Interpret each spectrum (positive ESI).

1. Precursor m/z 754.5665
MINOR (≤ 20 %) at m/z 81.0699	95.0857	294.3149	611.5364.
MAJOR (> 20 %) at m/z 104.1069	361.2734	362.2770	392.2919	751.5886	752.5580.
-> Small ions: 104.1069 C5H14NO+, 95.0857 C7H11+, 81.0699 C6H9+. Possible markers: 104.1069 (choline). No confident formula. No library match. It comes off at 20.7 min.

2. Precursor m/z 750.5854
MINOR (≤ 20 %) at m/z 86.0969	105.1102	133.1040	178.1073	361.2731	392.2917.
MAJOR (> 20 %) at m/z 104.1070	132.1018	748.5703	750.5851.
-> Ion C44H80NO8+, likely [M+H]+ of C44H79NO8; structure open. Likely class: Glycerolipids. It comes off at 20.8 min.
Fragment ions: 750.5851 C44H80NO8+ precursor | 361.2731 C23H37O3+ | 178.1073 C7H16NO4+ | 132.1018 C6H14NO2+ | 104.1070 C5H14NO+ | 86.0969 C5H12N+

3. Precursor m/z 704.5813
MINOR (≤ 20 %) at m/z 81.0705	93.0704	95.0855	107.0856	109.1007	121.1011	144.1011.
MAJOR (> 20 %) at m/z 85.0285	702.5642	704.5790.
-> Tentative formulas, best first: C43H78NO6+ (score 0.81, explains 77%). Assuming C43H78NO6+: assigned ions: 121.1011 C9H13+, 109.1007 C8H13+, 107.0856 C8H11+, 95.0855 C7H11+, 93.0704 C7H9+, 85.0285 C4H5O2+, 81.0705 C6H9+. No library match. It comes off at 20.8 min.

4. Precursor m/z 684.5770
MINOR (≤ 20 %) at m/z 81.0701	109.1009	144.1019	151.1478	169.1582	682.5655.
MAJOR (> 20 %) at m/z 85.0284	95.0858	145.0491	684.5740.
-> Small ions: 169.1582 C11H21O+, 151.1478 C11H19+, 144.1019 C7H14NO2+, 109.1009 C8H13+, 95.0858 C7H11+, 85.0284 C4H5O2+, 81.0701 C6H9+. No confident formula. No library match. It comes off at 20.8 min.

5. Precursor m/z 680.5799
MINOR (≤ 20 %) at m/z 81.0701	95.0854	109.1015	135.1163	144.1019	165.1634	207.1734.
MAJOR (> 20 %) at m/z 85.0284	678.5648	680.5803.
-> Tentative formulas, best first: C41H78NO6+ (score 0.62, explains 89%). Assuming C41H78NO6+: main product ions: 207.1734 C14H23O+, 165.1634 C12H21+, 135.1163 C10H15+, 109.1015 C8H13+, 95.0854 C7H11+, 85.0284 C4H5O2+, 81.0701 C6H9+. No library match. It comes off at 20.9 min.

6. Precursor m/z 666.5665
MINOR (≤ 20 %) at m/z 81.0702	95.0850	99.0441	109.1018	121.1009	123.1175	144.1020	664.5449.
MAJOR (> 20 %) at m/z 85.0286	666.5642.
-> Tentative formulas, best first: C40H76NO6+ (score 0.69, explains 70%). Assuming C40H76NO6+: assigned ions: 123.1175 C9H15+, 121.1009 C9H13+, 109.1018 C8H13+, 99.0441 C5H7O2+, 95.0850 C7H11+, 85.0286 C4H5O2+, 81.0702 C6H9+. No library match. It comes off at 20.9 min.

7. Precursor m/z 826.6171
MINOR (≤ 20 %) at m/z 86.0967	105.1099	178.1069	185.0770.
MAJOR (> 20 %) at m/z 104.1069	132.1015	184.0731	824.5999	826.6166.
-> Small ions: 132.1015 C6H14NO2+, 104.1069 C5H14NO+, 86.0967 C5H12N+. Possible markers: 104.1069 (choline). No confident formula. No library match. It comes off at 20.9 min.

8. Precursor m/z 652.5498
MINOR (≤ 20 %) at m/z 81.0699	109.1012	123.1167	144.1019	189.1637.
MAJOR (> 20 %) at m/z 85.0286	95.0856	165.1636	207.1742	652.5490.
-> Tentative formulas, best first: C39H74NO6+ (score 0.88, explains 97%). Assuming C39H74NO6+: fragments: 207.1742 C14H23O+, 189.1637 C14H21+, 165.1636 C12H21+, 123.1167 C9H15+, 109.1012 C8H13+, 95.0856 C7H11+, 85.0286 C4H5O2+, 81.0699 C6H9+. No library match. It comes off at 21.0 min.

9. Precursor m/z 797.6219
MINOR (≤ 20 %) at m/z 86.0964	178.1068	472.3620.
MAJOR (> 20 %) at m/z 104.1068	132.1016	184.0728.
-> Small ions: 132.1016 C6H14NO2+, 104.1068 C5H14NO+. Possible markers: 104.1068 (choline). No confident formula. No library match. It comes off at 21.2 min.

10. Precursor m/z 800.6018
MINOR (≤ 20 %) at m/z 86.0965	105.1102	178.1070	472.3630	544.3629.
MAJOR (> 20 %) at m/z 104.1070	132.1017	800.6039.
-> Ion formula probably C48H82NO8+. It comes off at 21.3 min.
Fragment ions: 800.6039 C48H82NO8+ precursor | 544.3629 C32H50NO6+ | 472.3630 C26H50NO6+ | 178.1070 C7H16NO4+ | 132.1017 C6H14NO2+ | 104.1070 C5H14NO+ | 86.0965 C5H12N+

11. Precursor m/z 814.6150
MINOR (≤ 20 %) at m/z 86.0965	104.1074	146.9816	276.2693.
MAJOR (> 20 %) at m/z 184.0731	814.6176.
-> Small ions: 104.1074 C5H14NO+, 86.0965 C5H12N+. Possible markers: 104.1074 (choline). No confident formula. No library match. It comes off at 21.3 min.

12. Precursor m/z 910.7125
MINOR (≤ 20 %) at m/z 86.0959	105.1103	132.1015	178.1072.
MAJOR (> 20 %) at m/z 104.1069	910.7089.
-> Ion formula probably C56H96NO8+. It comes off at 21.7 min.
Fragment ions: 910.7089 C56H96NO8+ precursor | 178.1072 C7H16NO4+ | 132.1015 C6H14NO2+ | 104.1069 C5H14NO+

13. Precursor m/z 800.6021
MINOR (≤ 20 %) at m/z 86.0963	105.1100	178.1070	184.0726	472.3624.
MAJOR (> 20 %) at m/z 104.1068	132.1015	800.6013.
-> Ion formula probably C48H82NO8+. It comes off at 21.7 min.
Fragment ions: 800.6013 C48H82NO8+ precursor | 178.1070 C7H16NO4+ | 132.1015 C6H14NO2+ | 104.1068 C5H14NO+ | 86.0963 C5H12N+

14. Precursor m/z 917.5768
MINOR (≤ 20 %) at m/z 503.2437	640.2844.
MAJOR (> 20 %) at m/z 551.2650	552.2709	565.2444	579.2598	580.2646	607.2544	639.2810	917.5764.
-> Ion C56H77N4O7+, likely [M+H]+ of C56H76N4O7; structure open. This scan alone may not settle the call. It comes off at 21.8 min.
Fragment ions: 917.5764 C56H77N4O7+ precursor | 639.2810 C36H39N4O7+ | 607.2544 C35H35N4O6+ | 579.2598 C34H35N4O5+ | 565.2444 C33H33N4O5+ | 552.2709 C30H38N3O7+ | 551.2650 C33H35N4O4+
Possible structures for C56H76N4O7 [M+H]+ (probability): C=Cc1c(C)c2cc3nc(c4c5nc(cc6[nH]c(cc1[nH]2)c(C)c6CC)C(C)=C5C(=O)OC4(OC)C(=O)OC)C(CCC(=O)OCC=C(C)CCCC(C)CCCC(C)CCCC(C)C)C3C: 0.29 | C=Cc1c2[nH]c(c1C)C=C1N=C(C(=C(O)C(=O)OC)C3=NC(=CC4=NC(=C2)C(C)=C4CC)C(C)=C3C(=O)OC)C(CCC(=O)OCC=C(C)CCCC(C)CCCC(C)CCCC(C)C)C1C: 0.20 | other: 0.51

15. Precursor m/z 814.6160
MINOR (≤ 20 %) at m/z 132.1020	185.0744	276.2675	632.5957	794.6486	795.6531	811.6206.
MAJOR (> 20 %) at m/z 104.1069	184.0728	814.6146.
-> Small ions: 132.1020 C6H14NO2+, 104.1069 C5H14NO+. Possible markers: 104.1069 (choline). No confident formula. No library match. It comes off at 22.0 min.

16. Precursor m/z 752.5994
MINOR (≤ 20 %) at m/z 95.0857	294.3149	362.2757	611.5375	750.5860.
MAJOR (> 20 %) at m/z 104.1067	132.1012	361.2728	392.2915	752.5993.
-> Ion formula probably C44H82NO8+. It comes off at 22.2 min.
Fragment ions: 752.5993 C44H82NO8+ precursor | 611.5375 C41H71O3+ loss of C3H11NO5 | 392.2915 C24H40O4+• | 361.2728 C23H37O3+ | 294.3149 C20H40N+ | 132.1012 C6H14NO2+ | 104.1067 C5H14NO+ | 95.0857 C7H11+

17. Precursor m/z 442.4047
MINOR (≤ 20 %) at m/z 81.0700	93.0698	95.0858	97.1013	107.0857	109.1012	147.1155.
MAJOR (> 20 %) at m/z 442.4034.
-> Ion formula probably C30H52NO+. It comes off at 22.2 min.
Fragment ions: 442.4034 C30H52NO+ precursor | 109.1012 C8H13+ | 107.0857 C8H11+ | 97.1013 C7H13+ | 95.0858 C7H11+ | 93.0698 C7H9+ | 81.0700 C6H9+

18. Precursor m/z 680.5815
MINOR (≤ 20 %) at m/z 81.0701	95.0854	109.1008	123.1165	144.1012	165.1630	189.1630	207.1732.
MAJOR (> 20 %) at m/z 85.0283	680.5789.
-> Small ions: 123.1165 C9H15+, 109.1008 C8H13+, 95.0854 C7H11+, 85.0283 C4H5O2+, 81.0701 C6H9+. No confident formula. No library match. It comes off at 22.2 min.

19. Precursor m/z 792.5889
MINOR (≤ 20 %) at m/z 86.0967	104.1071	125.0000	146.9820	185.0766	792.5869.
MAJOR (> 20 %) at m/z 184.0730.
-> Likely the lipid PC O-38:6 (C46H82NO7P, [M+H]+). It comes off at 22.4 min.
Fragment ions: 792.5869 C46H83NO7P+ precursor | 125.0000 C2H6O4P+ | 86.0967 C5H12N+

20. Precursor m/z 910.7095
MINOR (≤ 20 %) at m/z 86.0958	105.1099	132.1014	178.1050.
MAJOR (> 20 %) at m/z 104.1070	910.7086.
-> Ion formula probably C56H96NO8+. It comes off at 22.7 min.
Fragment ions: 910.7086 C56H96NO8+ precursor | 132.1014 C6H14NO2+ | 104.1070 C5H14NO+ | 86.0958 C5H12N+

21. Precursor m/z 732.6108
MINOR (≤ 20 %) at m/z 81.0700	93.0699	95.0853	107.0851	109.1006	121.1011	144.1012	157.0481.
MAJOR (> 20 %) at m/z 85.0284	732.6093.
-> Small ions: 121.1011 C9H13+, 109.1006 C8H13+, 107.0851 C8H11+, 95.0853 C7H11+, 93.0699 C7H9+, 85.0284 C4H5O2+, 81.0700 C6H9+. Tentative formulas, best first: C45H82NO6+ (score 0.38, explains 79%). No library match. It comes off at 22.7 min.

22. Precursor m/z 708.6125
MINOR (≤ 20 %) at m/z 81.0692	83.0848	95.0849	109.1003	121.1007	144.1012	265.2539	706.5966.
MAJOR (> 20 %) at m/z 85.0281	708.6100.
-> Ion formula probably C43H82NO6+. It comes off at 22.8 min.
Fragment ions: 708.6100 C43H82NO6+ precursor | 109.1003 C8H13+ | 95.0849 C7H11+ | 85.0281 C4H5O2+ | 83.0848 C6H11+

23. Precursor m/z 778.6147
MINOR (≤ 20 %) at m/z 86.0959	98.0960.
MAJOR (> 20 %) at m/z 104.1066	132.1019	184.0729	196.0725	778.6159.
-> Ion formula probably C46H84NO8+. This scan alone may not settle the call. It comes off at 22.8 min.
Fragment ions: 778.6159 C46H84NO8+ precursor | 196.0725 C10H12O4+• | 132.1019 C6H14NO2+ | 104.1066 C5H14NO+ | 98.0960 C6H12N+ | 86.0959 C5H12N+

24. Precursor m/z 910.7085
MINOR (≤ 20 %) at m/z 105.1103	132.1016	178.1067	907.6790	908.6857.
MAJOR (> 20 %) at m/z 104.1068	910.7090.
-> Ion formula probably C56H96NO8+. It comes off at 23.1 min.
Fragment ions: 910.7090 C56H96NO8+ precursor | 178.1067 C7H16NO4+ | 132.1016 C6H14NO2+ | 104.1068 C5H14NO+

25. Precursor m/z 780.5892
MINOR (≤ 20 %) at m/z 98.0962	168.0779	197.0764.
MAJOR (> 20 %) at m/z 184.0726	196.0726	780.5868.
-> Ion formula probably C45H83NO7P+. It comes off at 23.7 min.
Fragment ions: 780.5868 C45H83NO7P+ precursor | 196.0726 C6H15NO4P+ | 168.0779 C5H15NO3P+ | 98.0962 C6H12N+

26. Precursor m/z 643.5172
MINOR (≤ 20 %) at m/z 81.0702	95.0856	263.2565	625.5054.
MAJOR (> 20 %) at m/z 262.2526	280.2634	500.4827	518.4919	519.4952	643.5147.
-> Ion formula probably C36H72N2O5P+. It comes off at 23.8 min.
Fragment ions: 643.5147 C36H72N2O5P+ precursor | 625.5054 C36H70N2O4P+ loss of H2O | 518.4919 C34H64NO2+ loss of C2H8NO3P | 500.4827 C34H62NO+ loss of C2H10NO4P | 280.2634 C18H34NO+ | 262.2526 C18H32N+ | 95.0856 C7H11+ | 81.0702 C6H9+
Possible structures for C36H71N2O5P [M+H]+ (probability): CCCCCCCCCC=CCCC=CC(O)C(COP(=O)(O)CCN)NC(=O)CCCCCCCCCCCCCCC: 0.33 | other: 0.67

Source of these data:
Species: Orbicella faveolata
Mass spectrometer: impact II
Preparation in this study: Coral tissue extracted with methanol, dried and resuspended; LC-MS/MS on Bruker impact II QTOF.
Health: healthy (SCTLD absent)
Setting: ECA
Time: Winter
Material: coral tissue extract
Data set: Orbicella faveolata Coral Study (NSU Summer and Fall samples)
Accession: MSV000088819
